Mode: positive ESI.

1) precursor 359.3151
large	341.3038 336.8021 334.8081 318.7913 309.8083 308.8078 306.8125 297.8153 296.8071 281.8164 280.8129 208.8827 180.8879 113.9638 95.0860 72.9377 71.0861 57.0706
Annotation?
Composition C21H43O4+; not identified further. Much of the strong signal is not assigned to this ion. It comes off at 0.2 min.

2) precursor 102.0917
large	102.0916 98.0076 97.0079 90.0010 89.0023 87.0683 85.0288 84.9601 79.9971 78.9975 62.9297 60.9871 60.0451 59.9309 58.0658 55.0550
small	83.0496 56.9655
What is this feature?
Losses from the precursor: C3H6 to 60.0451. Best ion formula, uncertain: C5H12NO+. Much of the strong signal is not assigned to this ion. It comes off at 0.2 min.

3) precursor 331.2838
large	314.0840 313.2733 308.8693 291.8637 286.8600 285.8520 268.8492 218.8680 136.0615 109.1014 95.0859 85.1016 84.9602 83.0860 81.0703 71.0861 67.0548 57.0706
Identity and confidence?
Tentatively the lipid MG 16:0 (C19H38O4, [M+H]+). Confidence 0.58. It comes off at 0.2 min.

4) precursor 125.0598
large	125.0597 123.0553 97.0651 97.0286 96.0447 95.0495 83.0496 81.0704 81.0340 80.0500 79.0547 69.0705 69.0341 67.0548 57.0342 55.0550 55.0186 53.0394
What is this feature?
Losses from the precursor: CH2O to 95.0495, C2H2O to 83.0496, CO2 to 81.0704, CH2O2 to 79.0547. Likely formula C7H8O2 ([M+H]+, ion C7H9O2+). Confidence 0.76. It comes off at 0.2 min.
Ranked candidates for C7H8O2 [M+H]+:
Gastrodigenin, OCc1ccc(O)cc1: 8%
Methylhydroquinone, Cc1cc(O)ccc1O: 7%
3-hydroxybenzyl alcohol, OCc1cccc(O)c1: 4%
Salicyl alcohol, OCc1ccccc1O: 3%
none of these: 78%

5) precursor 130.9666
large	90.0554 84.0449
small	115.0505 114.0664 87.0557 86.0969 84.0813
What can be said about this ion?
Probably not a sample metabolite as such: iron adduct ion, FeC2H5NO2+. A better scan would help confirm this. Confidence 0.95. It comes off at 0.2 min.

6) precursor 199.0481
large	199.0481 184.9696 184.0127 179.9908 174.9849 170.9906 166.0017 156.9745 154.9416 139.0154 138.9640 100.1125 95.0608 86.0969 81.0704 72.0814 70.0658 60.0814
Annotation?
Fragments with one fitting formula: 95.0608 C5H7N2+, 60.0814 C3H10N+. Formula: undetermined. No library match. It comes off at 0.3 min.

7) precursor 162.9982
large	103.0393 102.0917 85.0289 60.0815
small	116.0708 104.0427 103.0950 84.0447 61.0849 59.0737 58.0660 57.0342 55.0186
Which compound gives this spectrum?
Reads as inorganic or metal-containing ion. A better scan would help confirm this. Confidence 0.63. It comes off at 0.2 min.

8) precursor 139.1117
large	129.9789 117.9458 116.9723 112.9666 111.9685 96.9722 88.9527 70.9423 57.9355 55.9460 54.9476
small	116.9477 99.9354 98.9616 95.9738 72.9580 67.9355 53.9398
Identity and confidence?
Reads as inorganic or metal-containing ion. Confidence 0.80. It comes off at 0.2 min.

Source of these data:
Organism or sample type: Mus musculus
Instrument: Q Exactive
This injection: treatment: vehicle; material: heart slices; method: C8 column, positive mode, Q Exactive; latitude and longitude as deposited: 35.19 N, 97.44 W; extract: methanol-water (1:1)
Dataset: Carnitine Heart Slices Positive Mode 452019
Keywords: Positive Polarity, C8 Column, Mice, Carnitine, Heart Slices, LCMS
